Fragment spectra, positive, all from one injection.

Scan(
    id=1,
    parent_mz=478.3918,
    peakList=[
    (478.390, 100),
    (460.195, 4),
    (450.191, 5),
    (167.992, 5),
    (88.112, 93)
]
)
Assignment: Tentative formulas, best first: C29H52NO4+ (score 0.31, explains 39%). By mass alone: 88.112 C5H14N+. Elutes at 170 s.

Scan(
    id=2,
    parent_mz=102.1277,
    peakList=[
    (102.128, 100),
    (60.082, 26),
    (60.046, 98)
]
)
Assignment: Ion formula probably C6H16N+. Elutes at 172 s.

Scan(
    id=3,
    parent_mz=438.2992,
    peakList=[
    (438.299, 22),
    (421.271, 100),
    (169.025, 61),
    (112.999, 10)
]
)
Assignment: Tentative formulas, best first: C21H45NO6P+ (score 0.60, explains 73%). If C21H45NO6P+: fragments: 421.271 C21H42O6P+, 169.025 C4H10O5P+, 112.999 CH6O4P+. Precursor loses NH3 to 421.271. Elutes at 196 s.

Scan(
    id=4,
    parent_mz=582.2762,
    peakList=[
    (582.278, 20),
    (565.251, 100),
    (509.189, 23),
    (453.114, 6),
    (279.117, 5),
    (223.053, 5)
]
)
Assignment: Tentative formulas, best first: C32H38F2N3O5+ (score 0.13, explains 89%). Elutes at 206 s.

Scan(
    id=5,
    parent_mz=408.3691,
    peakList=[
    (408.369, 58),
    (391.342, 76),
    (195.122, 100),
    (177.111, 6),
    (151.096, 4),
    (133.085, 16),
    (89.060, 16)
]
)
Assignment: [M+NH4]+ of C22H46O5; a weak lead is 2-[2-[2-(2-tetradecoxyethoxy)ethoxy]ethoxy]ethanol, CCCCCCCCCCCCCCOCCOCCOCCOCCO or something close to it. Class: Organooxygen compounds. Elutes at 157 s.
Possible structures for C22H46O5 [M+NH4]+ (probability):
  2-[2-[2-(2-tetradecoxyethoxy)ethoxy]ethoxy]ethanol, CCCCCCCCCCCCCCOCCOCCOCCOCCO: 0.51
  none of these: 0.49
Peaks:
  408.369: C22H50NO5+ (precursor)
  391.342: C22H47O5+ (loss of NH3)
  195.122: C8H19O5+
  151.096: C6H15O4+

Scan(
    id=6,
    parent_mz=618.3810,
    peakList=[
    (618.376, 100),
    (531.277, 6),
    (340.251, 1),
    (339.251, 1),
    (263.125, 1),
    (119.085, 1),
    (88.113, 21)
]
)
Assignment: By mass alone: 119.085 C9H11+, 88.113 C5H14N+. Elutes at 157 s.

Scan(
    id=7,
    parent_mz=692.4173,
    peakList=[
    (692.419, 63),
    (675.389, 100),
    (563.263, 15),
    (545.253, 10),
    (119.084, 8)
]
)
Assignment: Precursor loses NH3 to 675.389. Elutes at 155 s.

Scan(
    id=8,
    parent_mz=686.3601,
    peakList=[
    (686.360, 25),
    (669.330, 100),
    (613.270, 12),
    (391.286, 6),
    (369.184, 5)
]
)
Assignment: Tentative formulas, best first: C43H48N3O5+ (score 0.35, explains 88%). Precursor loses NH3 to 669.330. Elutes at 163 s.

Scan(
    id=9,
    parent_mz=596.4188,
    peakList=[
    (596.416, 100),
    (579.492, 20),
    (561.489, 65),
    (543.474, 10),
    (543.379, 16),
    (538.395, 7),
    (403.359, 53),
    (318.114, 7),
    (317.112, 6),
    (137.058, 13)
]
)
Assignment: Ion formula probably C33H58NO8+. This scan alone may not settle the call. Elutes at 171 s.

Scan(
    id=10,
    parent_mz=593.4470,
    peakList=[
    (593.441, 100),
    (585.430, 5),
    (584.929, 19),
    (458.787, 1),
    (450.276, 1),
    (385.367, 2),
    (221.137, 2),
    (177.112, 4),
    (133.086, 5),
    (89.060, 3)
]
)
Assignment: By mass alone: 133.086 C6H13O3+, 89.060 C4H9O2+. Possible markers: 133.086 (polyethylene glycol unit), 89.060 (polyethylene glycol unit). Elutes at 212 s.

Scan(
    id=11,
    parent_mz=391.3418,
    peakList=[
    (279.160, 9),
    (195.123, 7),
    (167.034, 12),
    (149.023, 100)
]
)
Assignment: Ion formula C22H47O5+; adduct and structure open. This ion alone may not settle the call. Elutes at 154 s.

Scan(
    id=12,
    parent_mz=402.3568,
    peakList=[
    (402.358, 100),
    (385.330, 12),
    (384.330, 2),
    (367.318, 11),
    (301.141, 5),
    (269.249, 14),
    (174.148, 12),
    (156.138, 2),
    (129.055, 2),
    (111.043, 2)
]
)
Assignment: Tentative formulas, best first: C23H48NO4+ (score 0.76, explains 64%). If C23H48NO4+: main product ions: 385.330 C23H45O4+, 367.318 C23H43O3+, 269.249 C17H33O2+, 174.148 C9H20NO2+, 156.138 C9H18NO+, 129.055 C6H9O3+, 111.043 C6H7O2+. Precursor loses NH3 to 385.330, H2O + NH3 to 367.318. Elutes at 198 s.

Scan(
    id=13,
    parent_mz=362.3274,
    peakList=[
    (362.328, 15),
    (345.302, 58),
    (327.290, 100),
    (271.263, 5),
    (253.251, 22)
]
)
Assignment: Likely the lipid MG 17:0 (C20H40O4, [M+NH4]+). Elutes at 195 s.
Peaks:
  362.328: C20H44NO4+ (precursor)
  327.290: C20H39O3+ (loss of H2O + NH3)
  271.263: C17H35O2+ (loss of C3H9NO2)
  253.251: C17H33O+

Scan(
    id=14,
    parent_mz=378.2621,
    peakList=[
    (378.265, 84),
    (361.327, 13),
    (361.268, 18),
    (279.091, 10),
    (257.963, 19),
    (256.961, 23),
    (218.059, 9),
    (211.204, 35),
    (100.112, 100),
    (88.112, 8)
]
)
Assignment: Tentative formulas, best first: C22H36NO4+ (score 0.09, explains 35%). By mass alone: 100.112 C6H14N+, 88.112 C5H14N+. Elutes at 177 s.

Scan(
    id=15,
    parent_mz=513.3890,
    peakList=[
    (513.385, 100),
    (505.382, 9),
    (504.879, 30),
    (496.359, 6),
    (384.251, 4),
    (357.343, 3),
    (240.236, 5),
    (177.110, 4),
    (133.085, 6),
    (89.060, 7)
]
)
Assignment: Precursor loses NH3 to 496.359. By mass alone: 89.060 C4H9O2+. Possible markers: 89.060 (polyethylene glycol unit). Elutes at 175 s.

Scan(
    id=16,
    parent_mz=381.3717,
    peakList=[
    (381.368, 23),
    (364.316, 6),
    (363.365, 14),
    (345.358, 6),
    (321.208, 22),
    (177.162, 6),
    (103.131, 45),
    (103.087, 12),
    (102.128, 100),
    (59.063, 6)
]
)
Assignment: By mass alone: 103.087 C4H11N2O+, 102.128 C6H16N+. Elutes at 198 s.

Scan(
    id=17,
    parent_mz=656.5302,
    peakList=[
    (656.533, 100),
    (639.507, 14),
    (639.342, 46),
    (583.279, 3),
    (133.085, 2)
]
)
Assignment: Ion formula probably C34H74NO10+. Elutes at 197 s.

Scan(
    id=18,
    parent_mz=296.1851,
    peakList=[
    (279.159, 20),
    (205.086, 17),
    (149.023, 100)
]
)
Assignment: Likely Dibutyl phthalate, CCCCOC(=O)c1ccccc1C(=O)OCCCC or a close isomer (C16H22O4, [M+NH4]+). Class: Benzene and substituted derivatives. Elutes at 200 s.
Possible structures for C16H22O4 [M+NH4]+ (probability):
  Dibutyl phthalate, CCCCOC(=O)c1ccccc1C(=O)OCCCC: 0.45
  Diisobutyl phthalate, CC(C)COC(=O)c1ccccc1C(=O)OCC(C)C: 0.03
  none of these: 0.52
Peaks:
  279.159: C16H23O4+ (loss of NH3)
  149.023: C8H5O3+

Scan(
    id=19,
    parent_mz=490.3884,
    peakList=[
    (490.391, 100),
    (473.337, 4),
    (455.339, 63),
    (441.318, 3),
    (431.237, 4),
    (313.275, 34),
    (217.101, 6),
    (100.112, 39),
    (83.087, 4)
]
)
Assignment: C30H52NO4+; most likely C30H51NO4 as [M+H]+. No structure assigned. Elutes at 203 s.
Peaks:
  490.391: C30H52NO4+ (precursor)
  313.275: C22H35N+•
  217.101: C17H13+
  100.112: C6H14N+

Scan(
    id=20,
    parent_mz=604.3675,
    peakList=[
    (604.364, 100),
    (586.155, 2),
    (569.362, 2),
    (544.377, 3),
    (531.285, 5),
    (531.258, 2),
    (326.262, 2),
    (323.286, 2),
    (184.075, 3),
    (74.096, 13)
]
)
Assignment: By mass alone: 74.096 C4H12N+. Elutes at 171 s.

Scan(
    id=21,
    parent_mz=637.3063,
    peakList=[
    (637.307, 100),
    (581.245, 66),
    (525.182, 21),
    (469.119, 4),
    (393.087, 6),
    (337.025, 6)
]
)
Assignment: Ion formula probably C33H51O8P2+. This ion alone may not settle the call. Elutes at 153 s.
Peaks:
  637.307: C33H51O8P2+ (precursor)
  581.245: C29H43O8P2+ (loss of C4H8)
  525.182: C25H35O8P2+
  469.119: C21H27O8P2+
  393.087: C15H23O8P2+

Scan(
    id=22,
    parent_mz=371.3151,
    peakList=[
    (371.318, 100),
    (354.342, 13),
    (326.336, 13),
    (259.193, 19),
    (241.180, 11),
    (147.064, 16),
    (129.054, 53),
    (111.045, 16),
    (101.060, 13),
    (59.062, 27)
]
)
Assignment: By mass alone: 101.060 C5H9O2+. Elutes at 211 s.

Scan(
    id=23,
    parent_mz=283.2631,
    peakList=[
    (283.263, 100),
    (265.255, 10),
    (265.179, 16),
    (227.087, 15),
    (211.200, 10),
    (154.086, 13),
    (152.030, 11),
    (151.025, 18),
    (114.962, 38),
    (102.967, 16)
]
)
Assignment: Ion formula probably C18H35O2+. Elutes at 175 s.

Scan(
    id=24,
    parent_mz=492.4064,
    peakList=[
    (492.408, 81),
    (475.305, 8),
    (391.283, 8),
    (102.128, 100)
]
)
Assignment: Tentative formulas, best first: C30H54NO4+ (score 0.38, explains 44%). By mass alone: 102.128 C6H16N+. Elutes at 204 s.

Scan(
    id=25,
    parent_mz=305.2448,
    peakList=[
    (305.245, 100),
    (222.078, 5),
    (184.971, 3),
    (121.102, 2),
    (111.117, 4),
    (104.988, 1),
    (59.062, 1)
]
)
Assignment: Ion formula C18H34NaO2+; adduct and structure open. This ion alone may not settle the call. Elutes at 182 s.

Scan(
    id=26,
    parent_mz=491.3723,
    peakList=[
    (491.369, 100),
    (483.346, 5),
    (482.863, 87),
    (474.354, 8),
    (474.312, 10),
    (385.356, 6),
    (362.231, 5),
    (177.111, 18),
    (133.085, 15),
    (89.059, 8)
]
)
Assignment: Ion formula probably C28H52NaO5+. The call may need more than this one scan. Elutes at 172 s.

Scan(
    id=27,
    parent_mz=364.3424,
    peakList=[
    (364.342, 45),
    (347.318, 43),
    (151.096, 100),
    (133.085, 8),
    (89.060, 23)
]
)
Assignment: Likely 2-[2-(2-tetradecoxyethoxy)ethoxy]ethanol, CCCCCCCCCCCCCCOCCOCCOCCO or a close isomer (C20H42O4, [M+NH4]+). Class: Organooxygen compounds. Elutes at 160 s.
Possible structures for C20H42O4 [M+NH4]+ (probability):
  2-[2-(2-tetradecoxyethoxy)ethoxy]ethanol, CCCCCCCCCCCCCCOCCOCCOCCO: 0.72
  none of these: 0.28
Peaks:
  364.342: C20H46NO4+ (precursor)
  151.096: C6H15O4+

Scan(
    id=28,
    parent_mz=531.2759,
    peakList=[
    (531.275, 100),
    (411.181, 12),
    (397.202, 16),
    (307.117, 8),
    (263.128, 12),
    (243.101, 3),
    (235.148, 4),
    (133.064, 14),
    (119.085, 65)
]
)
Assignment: Tentative formulas, best first: C33H39O6+ (score 0.31, explains 96%). By mass alone: 119.085 C9H11+. Elutes at 154 s.

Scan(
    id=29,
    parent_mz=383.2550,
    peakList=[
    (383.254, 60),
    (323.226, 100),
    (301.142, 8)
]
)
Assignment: Ion formula probably C20H40KO4+. This ion alone may not settle the call. Elutes at 193 s.

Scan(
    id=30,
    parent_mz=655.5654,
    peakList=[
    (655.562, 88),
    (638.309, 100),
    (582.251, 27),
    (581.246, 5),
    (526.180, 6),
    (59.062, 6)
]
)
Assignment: Ion formula probably C38H75N2O6+. This ion alone may not settle the call. Elutes at 176 s.

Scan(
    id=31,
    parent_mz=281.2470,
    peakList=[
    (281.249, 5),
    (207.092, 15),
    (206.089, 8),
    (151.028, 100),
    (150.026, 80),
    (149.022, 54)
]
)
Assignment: Ion formula probably C18H33O2+. The call may need more than this one scan. Much of the strong signal is not assigned to this ion. Elutes at 174 s.

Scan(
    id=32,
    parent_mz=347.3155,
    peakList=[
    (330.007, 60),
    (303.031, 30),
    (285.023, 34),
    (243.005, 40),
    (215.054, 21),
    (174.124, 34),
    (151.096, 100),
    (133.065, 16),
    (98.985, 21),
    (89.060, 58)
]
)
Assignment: Ion formula C20H43O4+; adduct and structure open. This scan alone may not settle the call. Elutes at 159 s.

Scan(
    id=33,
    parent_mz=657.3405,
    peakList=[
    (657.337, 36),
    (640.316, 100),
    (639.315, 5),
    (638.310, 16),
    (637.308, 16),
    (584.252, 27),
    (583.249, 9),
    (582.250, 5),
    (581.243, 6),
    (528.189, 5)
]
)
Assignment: Tentative formulas, best first: C41H45N4O4+ (score 0.10, explains 56%). Elutes at 158 s.

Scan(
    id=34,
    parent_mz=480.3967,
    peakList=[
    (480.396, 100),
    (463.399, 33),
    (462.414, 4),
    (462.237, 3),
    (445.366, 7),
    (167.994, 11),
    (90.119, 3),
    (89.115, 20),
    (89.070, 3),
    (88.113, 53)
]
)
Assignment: By mass alone: 89.070 C3H9N2O+, 88.113 C5H14N+. Elutes at 209 s.

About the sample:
Species: Homo sapiens
Material: plasma
Clinical group: Normoglycemic
Neuropathy: Neuropathy
Method: reversed-phase LC-MS QTOF positive mode
Dataset: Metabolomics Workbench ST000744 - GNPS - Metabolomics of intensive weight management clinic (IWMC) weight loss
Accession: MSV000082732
